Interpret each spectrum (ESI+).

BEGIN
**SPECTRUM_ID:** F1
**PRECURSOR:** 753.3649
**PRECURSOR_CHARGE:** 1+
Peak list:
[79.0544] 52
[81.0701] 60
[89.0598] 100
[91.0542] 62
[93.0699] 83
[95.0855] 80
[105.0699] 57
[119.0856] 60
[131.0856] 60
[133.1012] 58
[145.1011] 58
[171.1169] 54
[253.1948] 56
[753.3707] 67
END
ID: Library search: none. Candidate ion formulas, none certain: C33H57N2O17+, score 0.39. By mass alone: 171.1169 C13H15+, 145.1011 C11H13+, 131.0856 C10H11+, 119.0856 C9H11+, 105.0699 C8H9+, 95.0855 C7H11+, 93.0699 C7H9+, 91.0542 C7H7+, 89.0598 C4H9O2+, 81.0701 C6H9+, 79.0544 C6H7+. Often a marker: 91.0542 (benzyl or tropylium), 89.0598 (polyethylene glycol unit); isomers are possible. Eluted at 6.2 min.

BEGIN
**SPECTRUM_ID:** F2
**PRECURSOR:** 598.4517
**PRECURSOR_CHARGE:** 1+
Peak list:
[57.0340] 100 C3H5O+
[57.0704] 6 C4H9+
[59.0496] 32 C3H7O+
[71.0858] 6 C5H11+
[81.0701] 10 C6H9+
[87.0442] 9 C4H7O2+
[89.0598] 33 C4H9O2+
[99.0805] 22 C6H11O+
[101.0961] 6 C6H13O+
[115.0754] 16 C6H11O2+
[117.0911] 10 C6H13O2+
[133.0860] 15
[157.1225] 50 C9H17O2+
[281.2473] 41 C18H33O2+
END
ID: C30H64NO10+; most likely C30H60O10 as [M+NH4]+. No structure assigned. Eluted at 6.2 min.
Possible structures for C30H60O10 [M+NH4]+ (probability): C=CCOCC(C)OCC(C)OCC(C)OCC(C)OCC(C)OCC(C)OCC(C)OCC(C)OCC(C)O (in silico): 0.07; C=CCOC(C)COC(C)COC(C)COC(C)COC(C)COC(C)COC(C)COC(C)COC(C)CO (in silico): 0.04; not listed: 0.89

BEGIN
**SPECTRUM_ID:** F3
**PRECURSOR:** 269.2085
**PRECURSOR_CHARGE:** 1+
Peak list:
[67.0546] 7 C5H7+
[69.0701] 7 C5H9+
[81.0701] 17 C6H9+
[95.0855] 15 C7H11+
[98.9754] 12
[107.0856] 9 C8H11+
[109.1012] 9 C8H13+
[116.9858] 13
[121.1013] 9 C9H13+
[134.9965] 10
[135.1169] 8 C10H15+
[177.0071] 10
[209.1902] 8 C14H25O+
[269.2086] 100 C14H30NaO3+ precursor
END
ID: Tentatively 2-(2-decoxyethoxy)ethanol, CCCCCCCCCCOCCOCCO or a related isomer (C14H30O3, [M+Na]+). This ion alone may not settle the call. Eluted at 6.2 min.

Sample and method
Species: Homo sapiens
Mass spectrometer: Q Exactive
Study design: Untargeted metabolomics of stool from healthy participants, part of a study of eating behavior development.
Sample metadata: clinical group: healthy; method: C18 RP-UHPLC, Q Exactive, positive mode; material: stool; extract: ethanol-water (9:1)
Data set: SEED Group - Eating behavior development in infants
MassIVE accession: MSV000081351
